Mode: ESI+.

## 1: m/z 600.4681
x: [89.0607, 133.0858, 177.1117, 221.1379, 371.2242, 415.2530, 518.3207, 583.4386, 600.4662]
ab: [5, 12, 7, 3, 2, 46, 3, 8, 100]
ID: [M+NH4]+ of C30H62O10; a weak lead is Polidocanol, CCCCCCCCCCCCOCCOCCOCCOCCOCCOCCOCCOCCOCCO or something close to it. Likely class: Organooxygen compounds. Estimated probability 0.66. RT = 92 s.
Ranked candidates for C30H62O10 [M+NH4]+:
- Polidocanol, CCCCCCCCCCCCOCCOCCOCCOCCOCCOCCOCCOCCOCCO 66%
- CCCCCCCCCCC(C)OCCOCCOCCOCCOCCOCCOCCOCCOCCO (in silico) 3%
- something else 31%
Annotated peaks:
- 89.0607 C4H9O2+
- 133.0858 C6H13O3+
- 177.1117 C8H17O4+
- 221.1379 C10H21O5+
- 415.2530 C18H39O10+
- 600.4662 C30H66NO10+ precursor

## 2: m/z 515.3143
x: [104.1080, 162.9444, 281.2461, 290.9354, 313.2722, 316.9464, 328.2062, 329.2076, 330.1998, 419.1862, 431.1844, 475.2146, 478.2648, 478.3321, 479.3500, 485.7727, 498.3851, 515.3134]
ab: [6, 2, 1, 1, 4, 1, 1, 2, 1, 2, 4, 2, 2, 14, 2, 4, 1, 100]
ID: Small ions: 104.1080 C5H14NO+. RT = 93 s

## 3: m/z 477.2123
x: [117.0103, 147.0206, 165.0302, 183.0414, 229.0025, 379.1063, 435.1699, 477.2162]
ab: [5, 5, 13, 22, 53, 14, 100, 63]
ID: Tentative composition C22H39O7P2+. Likely class: Benzene and substituted derivatives. Estimated probability 0.74. RT = 96 s.
Annotated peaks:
- 147.0206 C5H8O3P+
- 229.0025 C5H11O6P2+
- 379.1063 C15H25O7P2+
- 435.1699 C19H33O7P2+
- 477.2162 C22H39O7P2+ precursor

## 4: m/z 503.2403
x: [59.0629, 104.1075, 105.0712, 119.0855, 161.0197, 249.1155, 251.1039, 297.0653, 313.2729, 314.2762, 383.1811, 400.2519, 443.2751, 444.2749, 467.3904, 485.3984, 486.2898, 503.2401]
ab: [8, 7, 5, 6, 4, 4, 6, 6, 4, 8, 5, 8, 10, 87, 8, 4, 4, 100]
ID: Small ions: 119.0855 C9H11+, 104.1075 C5H14NO+. RT = 97 s

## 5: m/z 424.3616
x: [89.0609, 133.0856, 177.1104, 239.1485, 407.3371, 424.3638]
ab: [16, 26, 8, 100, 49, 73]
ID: [M+NH4]+ of C22H46O6; probably Laureth-5, CCCCCCCCCCCCOCCOCCOCCOCCOCCO or a near isomer. Likely class: Organooxygen compounds. Estimated probability 0.78. RT = 100 s.
Ranked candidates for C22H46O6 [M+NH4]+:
- Laureth-5, CCCCCCCCCCCCOCCOCCOCCOCCOCCO 78%
- CCCCCCCCCCC(C)OCCOCCOCCOCCOCCO 4%
- something else 18%
Annotated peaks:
- 239.1485 C10H23O6+
- 407.3371 C22H47O6+
- 424.3638 C22H50NO6+ precursor

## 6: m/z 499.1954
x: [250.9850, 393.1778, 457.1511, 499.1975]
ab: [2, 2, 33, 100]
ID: Tentative composition C22H38NaO7P2+. Another ion of the same compound would help confirm this. Estimated probability 0.66. RT = 101 s.
Annotated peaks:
- 250.9850 C5H10NaO6P2+
- 457.1511 C19H32NaO7P2+
- 499.1975 C22H38NaO7P2+ precursor

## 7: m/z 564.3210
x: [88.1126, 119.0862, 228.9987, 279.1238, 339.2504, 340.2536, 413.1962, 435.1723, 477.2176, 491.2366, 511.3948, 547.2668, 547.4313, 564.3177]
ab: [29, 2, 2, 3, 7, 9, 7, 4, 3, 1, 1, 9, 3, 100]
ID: Small ions: 119.0862 C9H11+, 88.1126 C5H14N+. RT = 102 s

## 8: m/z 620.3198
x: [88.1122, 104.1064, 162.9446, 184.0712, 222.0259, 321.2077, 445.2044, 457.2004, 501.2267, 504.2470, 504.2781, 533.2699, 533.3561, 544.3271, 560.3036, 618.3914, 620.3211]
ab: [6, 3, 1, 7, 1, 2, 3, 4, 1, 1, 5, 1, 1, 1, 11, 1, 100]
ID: Small ions: 104.1064 C5H14NO+, 88.1122 C5H14N+. RT = 102 s

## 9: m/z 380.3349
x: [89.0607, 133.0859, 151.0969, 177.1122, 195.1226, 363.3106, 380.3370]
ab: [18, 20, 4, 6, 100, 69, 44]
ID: [M+NH4]+ of C20H42O5; probably 3,6,9,12-Tetraoxatetracosan-1-ol, CCCCCCCCCCCCOCCOCCOCCOCCO or a near isomer. Likely class: Organooxygen compounds. Estimated probability 0.79. RT = 106 s.
Ranked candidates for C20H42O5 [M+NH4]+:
- 3,6,9,12-Tetraoxatetracosan-1-ol, CCCCCCCCCCCCOCCOCCOCCOCCO 79%
- 2-[2-[2-[2-(3-methylundecoxy)ethoxy]ethoxy]ethoxy]ethanol, CCCCCCCCC(C)CCOCCOCCOCCOCCO 4%
- something else 17%
Annotated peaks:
- 151.0969 C6H15O4+
- 195.1226 C8H19O5+
- 363.3106 C20H43O5+
- 380.3370 C20H46NO5+ precursor

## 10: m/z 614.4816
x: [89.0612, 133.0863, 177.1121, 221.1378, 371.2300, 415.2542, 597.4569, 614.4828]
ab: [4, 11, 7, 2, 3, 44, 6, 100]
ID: C31H68NO10+; most likely C31H64O10 as [M+NH4]+. No structure assigned. Estimated probability 0.85. RT = 107 s.
Ranked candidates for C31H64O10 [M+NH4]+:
- CCCCCCCCCCCCCOCCOCCOCCOCCOCCOCCOCCOCCOCCO 5%
- CCCCCCCC(CCCCC)OCCOCCOCCOCCOCCOCCOCCOCCOCCO 5%
- CCCCCCCCCCCC(C)OCCOCCOCCOCCOCCOCCOCCOCCOCCO (in silico) 3%
- something else 87%
Annotated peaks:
- 133.0863 C6H13O3+
- 177.1121 C8H17O4+
- 221.1378 C10H21O5+
- 371.2300 C16H35O9+
- 415.2542 C18H39O10+
- 597.4569 C31H65O10+
- 614.4828 C31H68NO10+ precursor

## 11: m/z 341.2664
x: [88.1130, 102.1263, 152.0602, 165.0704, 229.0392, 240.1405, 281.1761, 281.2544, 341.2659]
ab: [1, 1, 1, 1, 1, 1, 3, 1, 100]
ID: Ion formula C18H38NaO4+; adduct and structure open. Another ion of the same compound would help confirm this. RT = 108 s

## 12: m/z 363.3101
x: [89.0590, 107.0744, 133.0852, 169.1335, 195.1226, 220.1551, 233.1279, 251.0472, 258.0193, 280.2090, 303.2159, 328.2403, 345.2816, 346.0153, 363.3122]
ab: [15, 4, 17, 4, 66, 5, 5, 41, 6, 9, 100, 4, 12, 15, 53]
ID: Tentative composition C20H43O5+. RT = 108 s

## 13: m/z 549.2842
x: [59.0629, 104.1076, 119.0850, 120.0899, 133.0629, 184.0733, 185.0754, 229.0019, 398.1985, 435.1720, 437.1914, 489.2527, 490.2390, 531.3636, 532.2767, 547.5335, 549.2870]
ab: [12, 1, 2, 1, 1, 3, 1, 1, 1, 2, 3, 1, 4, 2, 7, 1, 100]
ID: Small ions: 119.0850 C9H11+, 104.1076 C5H14NO+. RT = 110 s

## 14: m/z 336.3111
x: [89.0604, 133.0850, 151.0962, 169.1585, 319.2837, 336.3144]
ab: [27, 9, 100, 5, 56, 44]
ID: [M+NH4]+ of C18H38O4; probably Triethylene Glycol Monododecyl Ether, CCCCCCCCCCCCOCCOCCOCCO or a near isomer. Likely class: Organooxygen compounds. Estimated probability 0.80. RT = 111 s.
Ranked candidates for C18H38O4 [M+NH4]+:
- Triethylene Glycol Monododecyl Ether, CCCCCCCCCCCCOCCOCCOCCO 80%
- 2-[2-[2-(10-methylundecoxy)ethoxy]ethoxy]ethanol, CC(C)CCCCCCCCCOCCOCCOCCO 3%
- something else 17%
Annotated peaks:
- 151.0962 C6H15O4+
- 169.1585 C11H21O+
- 319.2837 C18H39O4+
- 336.3144 C18H42NO4+ precursor

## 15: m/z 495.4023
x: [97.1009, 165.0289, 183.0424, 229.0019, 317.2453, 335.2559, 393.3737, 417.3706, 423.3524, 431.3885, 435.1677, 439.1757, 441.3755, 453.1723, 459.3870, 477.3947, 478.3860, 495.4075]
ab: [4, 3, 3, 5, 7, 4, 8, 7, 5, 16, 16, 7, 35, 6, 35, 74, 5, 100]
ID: Ion formula C30H55O5+; adduct and structure open. A better scan would help confirm this. Estimated probability 0.91. RT = 112 s.
Annotated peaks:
- 97.1009 C7H13+
- 393.3737 C26H49O2+
- 431.3885 C29H51O2+
- 441.3755 C30H49O2+
- 477.3947 C30H53O4+
- 495.4075 C30H55O5+ precursor

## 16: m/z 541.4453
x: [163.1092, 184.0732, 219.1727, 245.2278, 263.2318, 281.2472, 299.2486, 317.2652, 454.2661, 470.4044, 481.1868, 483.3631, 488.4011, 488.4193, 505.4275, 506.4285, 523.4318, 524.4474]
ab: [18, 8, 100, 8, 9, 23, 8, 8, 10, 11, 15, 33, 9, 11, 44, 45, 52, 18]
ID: Tentative composition C32H61O6+. A better scan would help confirm this. RT = 112 s

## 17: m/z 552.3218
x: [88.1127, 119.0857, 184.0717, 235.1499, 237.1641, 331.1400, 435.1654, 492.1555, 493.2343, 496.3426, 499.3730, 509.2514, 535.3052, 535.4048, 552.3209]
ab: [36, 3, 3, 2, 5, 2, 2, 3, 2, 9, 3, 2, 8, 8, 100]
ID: Small ions: 119.0857 C9H11+, 88.1127 C5H14N+. RT = 112 s

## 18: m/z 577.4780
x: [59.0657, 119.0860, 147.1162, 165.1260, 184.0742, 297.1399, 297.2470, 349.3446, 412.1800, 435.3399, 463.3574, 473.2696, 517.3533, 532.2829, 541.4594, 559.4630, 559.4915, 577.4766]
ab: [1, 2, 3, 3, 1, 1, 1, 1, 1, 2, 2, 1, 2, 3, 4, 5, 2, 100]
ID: Precursor loses 2 H2O to 541.4594. Small ions: 147.1162 C11H15+, 119.0860 C9H11+. RT = 113 s

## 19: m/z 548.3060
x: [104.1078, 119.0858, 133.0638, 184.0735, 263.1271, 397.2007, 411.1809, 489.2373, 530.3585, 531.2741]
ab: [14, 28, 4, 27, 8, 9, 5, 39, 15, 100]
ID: Small ions: 119.0858 C9H11+, 104.1078 C5H14NO+. RT = 115 s

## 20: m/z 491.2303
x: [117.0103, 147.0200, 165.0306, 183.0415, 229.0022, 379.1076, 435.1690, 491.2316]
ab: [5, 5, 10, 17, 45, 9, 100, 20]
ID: Tentative composition C23H41O7P2+. Likely class: Benzene and substituted derivatives. Estimated probability 0.59. RT = 116 s.
Annotated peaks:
- 147.0200 C5H8O3P+
- 165.0306 C5H10O4P+
- 229.0022 C5H11O6P2+
- 379.1076 C15H25O7P2+
- 435.1690 C19H33O7P2+
- 491.2316 C23H41O7P2+ precursor

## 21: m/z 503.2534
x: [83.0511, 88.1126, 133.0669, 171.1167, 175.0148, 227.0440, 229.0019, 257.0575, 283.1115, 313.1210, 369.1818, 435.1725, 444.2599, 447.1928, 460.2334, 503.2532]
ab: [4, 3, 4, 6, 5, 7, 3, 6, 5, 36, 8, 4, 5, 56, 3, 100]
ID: Precursor loses C4H8 to 447.1928. Small ions: 171.1167 C13H15+, 88.1126 C5H14N+. RT = 116 s

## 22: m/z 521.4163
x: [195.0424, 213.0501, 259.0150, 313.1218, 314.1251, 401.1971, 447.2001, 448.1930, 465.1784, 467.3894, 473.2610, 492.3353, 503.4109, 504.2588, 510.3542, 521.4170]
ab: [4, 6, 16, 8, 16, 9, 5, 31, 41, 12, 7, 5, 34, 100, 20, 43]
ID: Tentative composition C32H57O5+. Some main peaks are unassigned, so the spectrum may be mixed. RT = 116 s

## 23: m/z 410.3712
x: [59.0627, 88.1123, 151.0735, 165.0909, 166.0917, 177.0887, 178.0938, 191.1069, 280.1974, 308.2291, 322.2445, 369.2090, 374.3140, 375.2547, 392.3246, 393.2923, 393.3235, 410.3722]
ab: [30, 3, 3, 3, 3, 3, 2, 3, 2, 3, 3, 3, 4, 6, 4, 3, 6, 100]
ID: Small ions: 88.1123 C5H14N+. RT = 120 s

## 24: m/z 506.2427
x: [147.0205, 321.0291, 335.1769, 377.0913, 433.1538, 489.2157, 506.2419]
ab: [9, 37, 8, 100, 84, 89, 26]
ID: C23H42NO7P2+; most likely C23H38O7P2 as [M+NH4]+. No structure assigned. Estimated probability 0.81. RT = 121 s.
Ranked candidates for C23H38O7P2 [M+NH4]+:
- CC(C)(C)c1cc(C(C)(C)C)c(OP2OCC3(CO2)COP(=O)(O)OC3)c(C(C)(C)C)c1 (in silico) 18%
- something else 82%
Annotated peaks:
- 147.0205 C5H8O3P+
- 321.0291 C11H15O7P2+
- 377.0913 C15H23O7P2+
- 433.1538 C19H31O7P2+
- 489.2157 C23H39O7P2+
- 506.2419 C23H42NO7P2+ precursor

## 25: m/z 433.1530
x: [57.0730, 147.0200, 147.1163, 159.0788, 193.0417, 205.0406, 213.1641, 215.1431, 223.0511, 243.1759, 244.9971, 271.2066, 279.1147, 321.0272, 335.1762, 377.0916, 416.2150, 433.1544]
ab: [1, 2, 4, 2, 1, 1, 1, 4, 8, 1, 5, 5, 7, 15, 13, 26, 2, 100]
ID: Precursor loses C4H8 to 377.0916, H3PO4 to 335.1762. Small ions: 147.1163 C11H15+. RT = 123 s

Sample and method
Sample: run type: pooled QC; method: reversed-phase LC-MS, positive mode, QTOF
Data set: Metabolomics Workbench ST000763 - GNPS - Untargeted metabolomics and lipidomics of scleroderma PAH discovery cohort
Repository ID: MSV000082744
